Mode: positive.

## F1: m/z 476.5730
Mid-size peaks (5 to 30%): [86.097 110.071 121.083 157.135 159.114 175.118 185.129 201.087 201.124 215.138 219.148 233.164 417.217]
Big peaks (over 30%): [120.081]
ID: Fragments with one fitting formula: 120.081 C8H10N+, 110.071 C5H8N3+. Commonly read as 120.081 (phenylalanine immonium), 110.071 (histidine immonium), though other structures fit. Observed at 180 s.

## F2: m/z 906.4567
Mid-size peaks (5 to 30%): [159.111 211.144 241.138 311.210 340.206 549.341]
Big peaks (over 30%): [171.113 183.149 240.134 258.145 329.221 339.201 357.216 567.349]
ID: Fragments with one fitting formula: 171.113 C8H15N2O2+. Observed at 238 s.

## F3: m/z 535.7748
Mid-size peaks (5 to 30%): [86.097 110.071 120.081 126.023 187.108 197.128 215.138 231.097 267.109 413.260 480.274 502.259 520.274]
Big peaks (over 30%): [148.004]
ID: Fragments with one fitting formula: 120.081 C8H10N+, 110.071 C5H8N3+, 86.097 C5H12N+. Commonly read as 110.071 (histidine immonium), though other structures fit. Observed at 244 s.

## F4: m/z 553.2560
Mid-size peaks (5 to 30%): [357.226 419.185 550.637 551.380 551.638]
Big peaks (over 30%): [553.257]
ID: Ion formula probably C33H38NaO6+. Observed at 494 s.

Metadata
Organism: Mus musculus
Mass spectrometer: impact
Method: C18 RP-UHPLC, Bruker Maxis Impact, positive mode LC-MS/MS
Tags: GNPS, Metabolomics, mus musculus
